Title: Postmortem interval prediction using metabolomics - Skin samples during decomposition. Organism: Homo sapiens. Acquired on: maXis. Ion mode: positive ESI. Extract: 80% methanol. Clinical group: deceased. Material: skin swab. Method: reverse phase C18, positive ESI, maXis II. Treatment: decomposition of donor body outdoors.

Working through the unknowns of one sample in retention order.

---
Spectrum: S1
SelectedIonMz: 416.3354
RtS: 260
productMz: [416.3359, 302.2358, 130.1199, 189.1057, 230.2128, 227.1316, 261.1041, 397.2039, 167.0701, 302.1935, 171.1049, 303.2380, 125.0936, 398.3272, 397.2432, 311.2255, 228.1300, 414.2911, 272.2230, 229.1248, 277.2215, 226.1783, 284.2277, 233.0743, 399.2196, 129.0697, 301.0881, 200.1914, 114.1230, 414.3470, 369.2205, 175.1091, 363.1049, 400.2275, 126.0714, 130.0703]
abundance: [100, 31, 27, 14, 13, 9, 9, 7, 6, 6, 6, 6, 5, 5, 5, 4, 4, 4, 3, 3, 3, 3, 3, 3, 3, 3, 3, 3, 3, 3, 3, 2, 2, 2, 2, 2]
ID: Tentative composition C23H46NO5+. A better scan would help confirm this.

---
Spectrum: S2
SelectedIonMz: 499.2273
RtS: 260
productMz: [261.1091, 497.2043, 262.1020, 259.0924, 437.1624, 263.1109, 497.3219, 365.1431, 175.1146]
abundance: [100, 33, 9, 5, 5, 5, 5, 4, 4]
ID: Tentative composition C26H36NaO8+. A better scan would help confirm this.
Peak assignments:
261.1091 C13H18NaO4+
259.0924 C13H16NaO4+

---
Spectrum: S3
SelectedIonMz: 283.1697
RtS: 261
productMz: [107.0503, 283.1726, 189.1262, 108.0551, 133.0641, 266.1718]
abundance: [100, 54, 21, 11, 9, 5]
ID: Ion formula C19H23O2+; adduct and structure open. A better scan would help confirm this.
Peak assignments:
283.1726 C19H23O2+ (precursor)
189.1262 C13H17O+ (loss of C6H6O)
133.0641 C9H9O+
107.0503 C7H7O+

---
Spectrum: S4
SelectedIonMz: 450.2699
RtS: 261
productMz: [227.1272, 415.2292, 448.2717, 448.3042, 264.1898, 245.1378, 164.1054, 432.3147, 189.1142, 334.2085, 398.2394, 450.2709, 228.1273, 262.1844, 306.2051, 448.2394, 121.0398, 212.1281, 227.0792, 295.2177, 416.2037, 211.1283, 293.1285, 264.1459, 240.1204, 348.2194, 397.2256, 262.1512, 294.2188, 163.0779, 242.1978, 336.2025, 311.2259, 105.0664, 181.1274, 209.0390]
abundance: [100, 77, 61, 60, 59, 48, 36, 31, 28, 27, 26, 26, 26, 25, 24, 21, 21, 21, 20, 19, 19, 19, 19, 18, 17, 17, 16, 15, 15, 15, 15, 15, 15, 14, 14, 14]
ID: Ion formula C21H40NO9+; adduct and structure open. A better scan would help confirm this.

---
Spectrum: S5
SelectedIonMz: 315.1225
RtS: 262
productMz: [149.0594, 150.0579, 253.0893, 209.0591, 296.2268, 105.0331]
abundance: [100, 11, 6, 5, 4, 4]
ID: Tentatively Diethylene glycol dibenzoate, O=C(OCCOCCOC(=O)c1ccccc1)c1ccccc1 or a related isomer (C18H18O5, [M+H]+).
Possible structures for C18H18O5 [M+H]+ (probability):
Diethylene glycol dibenzoate, O=C(OCCOCCOC(=O)c1ccccc1)c1ccccc1: 0.43
something else: 0.57
Peak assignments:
209.0591 C14H9O2+
149.0594 C9H9O2+
105.0331 C7H5O+

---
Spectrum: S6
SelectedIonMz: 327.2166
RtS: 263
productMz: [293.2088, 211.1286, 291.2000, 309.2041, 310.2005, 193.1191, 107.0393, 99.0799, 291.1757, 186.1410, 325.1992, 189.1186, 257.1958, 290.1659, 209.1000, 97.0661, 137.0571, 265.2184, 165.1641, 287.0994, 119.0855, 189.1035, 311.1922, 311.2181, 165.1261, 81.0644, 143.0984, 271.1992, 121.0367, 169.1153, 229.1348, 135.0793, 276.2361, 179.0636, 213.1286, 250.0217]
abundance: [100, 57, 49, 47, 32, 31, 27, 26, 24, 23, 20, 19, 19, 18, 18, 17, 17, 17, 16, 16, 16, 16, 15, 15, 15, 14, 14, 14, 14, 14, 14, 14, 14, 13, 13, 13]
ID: Tentative composition C18H31O5+. A better scan would help confirm this. Some main peaks are unassigned, so the spectrum may be mixed.

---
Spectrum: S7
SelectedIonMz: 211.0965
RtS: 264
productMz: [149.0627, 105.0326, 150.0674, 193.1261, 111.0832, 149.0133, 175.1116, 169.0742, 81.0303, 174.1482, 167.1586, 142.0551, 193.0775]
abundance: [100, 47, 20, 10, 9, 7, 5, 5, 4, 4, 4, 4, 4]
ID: Ion formula C11H15O4+; adduct and structure open. A better scan would help confirm this.

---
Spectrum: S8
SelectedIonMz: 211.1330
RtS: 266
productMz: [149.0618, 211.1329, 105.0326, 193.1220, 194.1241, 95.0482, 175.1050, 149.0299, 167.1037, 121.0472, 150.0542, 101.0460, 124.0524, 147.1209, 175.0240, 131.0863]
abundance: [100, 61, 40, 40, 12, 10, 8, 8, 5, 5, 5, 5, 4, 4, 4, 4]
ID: Tentative composition C12H19O3+.
